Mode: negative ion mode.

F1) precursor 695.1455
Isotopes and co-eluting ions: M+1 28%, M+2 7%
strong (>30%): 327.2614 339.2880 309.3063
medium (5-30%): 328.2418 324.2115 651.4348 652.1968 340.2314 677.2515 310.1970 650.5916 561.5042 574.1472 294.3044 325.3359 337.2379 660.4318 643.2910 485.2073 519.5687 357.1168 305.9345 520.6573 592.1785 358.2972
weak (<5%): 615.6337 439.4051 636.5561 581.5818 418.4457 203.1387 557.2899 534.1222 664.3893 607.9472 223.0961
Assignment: Tentative composition C30H31O19-. A better scan would help confirm this. Much of the strong signal is not assigned to this ion. Elutes at 2339 s. CE 35.

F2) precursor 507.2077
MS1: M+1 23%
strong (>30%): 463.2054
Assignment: Tentative composition C22H35O13-. A better scan would help confirm this. Much of the strong signal is not assigned to this ion. Elutes at 2341 s. CE 35.

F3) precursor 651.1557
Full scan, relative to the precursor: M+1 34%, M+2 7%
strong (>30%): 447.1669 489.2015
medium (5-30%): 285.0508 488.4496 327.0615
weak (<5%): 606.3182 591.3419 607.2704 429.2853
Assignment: C29H31O17-; most likely C29H32O17 as [M-H]-. No structure assigned. A better scan would help confirm this. (p = 0.76). Elutes at 2342 s. CE 35.
Peak formulas, by exact mass: 447.1669: C23H27O9-

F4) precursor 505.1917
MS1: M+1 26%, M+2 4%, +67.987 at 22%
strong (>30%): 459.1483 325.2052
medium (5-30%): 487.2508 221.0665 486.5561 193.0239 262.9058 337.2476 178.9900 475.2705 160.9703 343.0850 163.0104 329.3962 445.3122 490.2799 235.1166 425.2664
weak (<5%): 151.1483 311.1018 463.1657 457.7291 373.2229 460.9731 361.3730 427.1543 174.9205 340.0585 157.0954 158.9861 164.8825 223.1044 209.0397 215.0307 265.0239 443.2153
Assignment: Tentative composition C22H33O13-. A better scan would help confirm this. Elutes at 2345 s. CE 35.

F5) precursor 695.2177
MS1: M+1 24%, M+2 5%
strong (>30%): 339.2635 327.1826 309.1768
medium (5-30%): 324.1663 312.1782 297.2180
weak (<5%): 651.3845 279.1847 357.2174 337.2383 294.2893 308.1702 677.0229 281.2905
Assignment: Composition C32H39O17-; not identified further. A better scan would help confirm this. Much of the strong signal is not assigned to this ion. Elutes at 2346 s. CE 35.

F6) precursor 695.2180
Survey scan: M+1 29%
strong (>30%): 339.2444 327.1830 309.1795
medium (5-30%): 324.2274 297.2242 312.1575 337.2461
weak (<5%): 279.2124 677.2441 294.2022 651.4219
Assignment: Composition C32H39O17-; not identified further. A better scan would help confirm this. Much of the strong signal is not assigned to this ion. Elutes at 2348 s. CE 35.

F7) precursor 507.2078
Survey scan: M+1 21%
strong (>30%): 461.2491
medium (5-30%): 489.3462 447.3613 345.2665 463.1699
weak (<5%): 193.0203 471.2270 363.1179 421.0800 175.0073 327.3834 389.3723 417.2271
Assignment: Tentative composition C22H35O13-. A better scan would help confirm this. Much of the strong signal is not assigned to this ion. Elutes at 2348 s. CE 35.

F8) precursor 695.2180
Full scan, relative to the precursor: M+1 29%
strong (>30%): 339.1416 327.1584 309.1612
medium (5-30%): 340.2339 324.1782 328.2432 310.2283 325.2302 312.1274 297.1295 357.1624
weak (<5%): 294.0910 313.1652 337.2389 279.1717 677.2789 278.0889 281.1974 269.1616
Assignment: Composition C32H39O17-; not identified further. A better scan would help confirm this. Elutes at 2349 s. CE 35.

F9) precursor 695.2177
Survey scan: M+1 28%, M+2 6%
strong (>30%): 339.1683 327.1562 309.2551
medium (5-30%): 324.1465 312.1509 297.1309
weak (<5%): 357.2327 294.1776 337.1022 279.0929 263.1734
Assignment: Composition C32H39O17-; not identified further. A better scan would help confirm this. Much of the strong signal is not assigned to this ion. Elutes at 2350 s. CE 35.

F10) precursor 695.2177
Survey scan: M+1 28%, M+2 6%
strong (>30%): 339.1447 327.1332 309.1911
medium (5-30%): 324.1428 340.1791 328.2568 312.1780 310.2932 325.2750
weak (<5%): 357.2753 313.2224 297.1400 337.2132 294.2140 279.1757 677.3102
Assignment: C32H39O17-; most likely C32H40O17 as [M-H]-. No structure assigned. A better scan would help confirm this. (p = 0.89). Elutes at 2351 s. CE 35.
Peak formulas, by exact mass: 339.1447: C17H23O7-; 309.1911: C14H29O7-

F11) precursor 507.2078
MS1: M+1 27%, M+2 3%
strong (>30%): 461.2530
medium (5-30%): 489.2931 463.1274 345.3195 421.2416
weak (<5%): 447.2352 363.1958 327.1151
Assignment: Tentative composition C22H35O13-. A better scan would help confirm this. Much of the strong signal is not assigned to this ion. Elutes at 2351 s. CE 35.

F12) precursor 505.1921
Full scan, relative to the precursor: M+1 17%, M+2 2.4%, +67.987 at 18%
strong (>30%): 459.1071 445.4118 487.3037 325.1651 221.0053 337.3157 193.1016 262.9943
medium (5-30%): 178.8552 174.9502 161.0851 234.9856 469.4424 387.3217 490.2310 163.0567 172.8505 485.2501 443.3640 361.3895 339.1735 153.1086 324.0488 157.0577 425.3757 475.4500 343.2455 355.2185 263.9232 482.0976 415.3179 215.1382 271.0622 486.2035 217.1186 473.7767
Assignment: Tentative composition C22H33O13-. A better scan would help confirm this. Much of the strong signal is not assigned to this ion. Elutes at 2351 s. CE 35.

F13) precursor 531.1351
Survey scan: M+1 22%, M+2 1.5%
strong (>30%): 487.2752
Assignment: Tentative composition C22H27O15-. A better scan would help confirm this. Much of the strong signal is not assigned to this ion. Elutes at 2352 s. CE 35.

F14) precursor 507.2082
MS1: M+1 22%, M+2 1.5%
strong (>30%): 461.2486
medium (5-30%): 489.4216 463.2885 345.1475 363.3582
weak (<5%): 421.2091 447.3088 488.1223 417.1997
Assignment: Tentative composition C22H35O13-. A better scan would help confirm this. Much of the strong signal is not assigned to this ion. Elutes at 2352 s. CE 35.

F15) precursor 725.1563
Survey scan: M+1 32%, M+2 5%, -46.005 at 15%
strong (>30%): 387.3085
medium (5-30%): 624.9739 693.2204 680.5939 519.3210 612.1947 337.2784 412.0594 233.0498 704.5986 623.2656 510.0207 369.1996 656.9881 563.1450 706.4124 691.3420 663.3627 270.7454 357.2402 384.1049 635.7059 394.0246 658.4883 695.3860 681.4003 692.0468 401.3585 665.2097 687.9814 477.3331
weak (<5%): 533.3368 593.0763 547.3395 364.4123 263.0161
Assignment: Tentative composition C31H33O20-. A better scan would help confirm this. Much of the strong signal is not assigned to this ion. Elutes at 2353 s. CE 35.

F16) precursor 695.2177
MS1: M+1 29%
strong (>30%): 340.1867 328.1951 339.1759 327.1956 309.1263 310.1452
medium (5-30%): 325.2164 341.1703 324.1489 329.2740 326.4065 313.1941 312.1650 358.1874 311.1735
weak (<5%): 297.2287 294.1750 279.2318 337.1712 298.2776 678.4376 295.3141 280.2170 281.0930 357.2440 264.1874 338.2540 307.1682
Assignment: Composition C32H39O17-; not identified further. A better scan would help confirm this. Elutes at 2353 s. CE 35.

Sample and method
Listed for the study as a whole: Petroselinum crispum, blank sample
Mass spectrometer: LTQ-FT (Thermo Fisher Scientific)
Run details: tissue: root; treatment: cultivation shelf grown; cultivar: Paramount
Data set: LC-MS analysis of parsley
